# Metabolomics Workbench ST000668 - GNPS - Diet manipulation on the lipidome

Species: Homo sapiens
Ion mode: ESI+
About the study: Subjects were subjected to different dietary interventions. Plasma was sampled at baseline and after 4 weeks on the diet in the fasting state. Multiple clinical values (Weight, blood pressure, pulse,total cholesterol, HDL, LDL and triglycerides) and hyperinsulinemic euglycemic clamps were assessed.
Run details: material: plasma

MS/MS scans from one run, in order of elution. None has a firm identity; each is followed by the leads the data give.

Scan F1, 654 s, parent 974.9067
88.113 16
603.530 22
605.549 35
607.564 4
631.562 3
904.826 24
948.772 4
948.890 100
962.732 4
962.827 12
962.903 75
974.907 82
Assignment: Ion formula probably C62H120NO6+. This scan alone may not settle the call.
Fragment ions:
- 603.530 = C39H71O4+
- 605.549 = C39H73O4+
- 607.564 = C39H75O4+
- 904.826 = C57H110NO6+ (loss of C5H10)
- 948.890 = C60H118NO6+ (loss of C2H2)
- 974.907 = C62H120NO6+ precursor

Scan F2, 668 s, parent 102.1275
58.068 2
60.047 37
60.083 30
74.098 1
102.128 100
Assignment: Ion formula probably C6H16N+.

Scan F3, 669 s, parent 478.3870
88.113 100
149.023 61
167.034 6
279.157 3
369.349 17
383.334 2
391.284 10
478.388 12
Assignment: Ion formula probably C29H52NO4+.

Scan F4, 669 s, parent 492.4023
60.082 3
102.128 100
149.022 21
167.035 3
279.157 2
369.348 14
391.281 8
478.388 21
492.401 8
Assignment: Ion formula probably C30H54NO4+. This scan alone may not settle the call.
Fragment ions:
- 102.128 = C6H16N+
- 149.022 = C8H5O3+
- 478.388 = C29H52NO4+ (loss of CH2)
- 492.401 = C30H54NO4+ precursor

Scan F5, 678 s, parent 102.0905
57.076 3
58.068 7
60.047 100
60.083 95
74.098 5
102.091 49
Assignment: Ion formula probably C5H12NO+.

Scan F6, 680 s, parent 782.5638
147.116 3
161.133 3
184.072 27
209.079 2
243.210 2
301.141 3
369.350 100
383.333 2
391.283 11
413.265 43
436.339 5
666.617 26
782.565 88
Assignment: A weak lead: PC 34:1, C42H82NO8P, [M+Na]+. Another ion of the same compound would help confirm this.
Fragment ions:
- 391.283 = C24H39O4+
- 782.565 = C42H82NNaO8P+ precursor

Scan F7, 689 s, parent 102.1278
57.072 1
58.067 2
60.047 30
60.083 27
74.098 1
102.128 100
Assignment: Ion formula probably C6H16N+.

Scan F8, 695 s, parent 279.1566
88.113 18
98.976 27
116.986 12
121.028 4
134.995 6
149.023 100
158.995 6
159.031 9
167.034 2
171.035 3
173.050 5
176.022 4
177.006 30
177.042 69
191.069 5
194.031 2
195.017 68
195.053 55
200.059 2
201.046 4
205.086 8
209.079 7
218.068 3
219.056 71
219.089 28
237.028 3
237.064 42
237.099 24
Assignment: Likely formula C16H22O4 ([M+H]+, ion C16H23O4+). Some main peaks are unassigned, so the spectrum may be mixed.
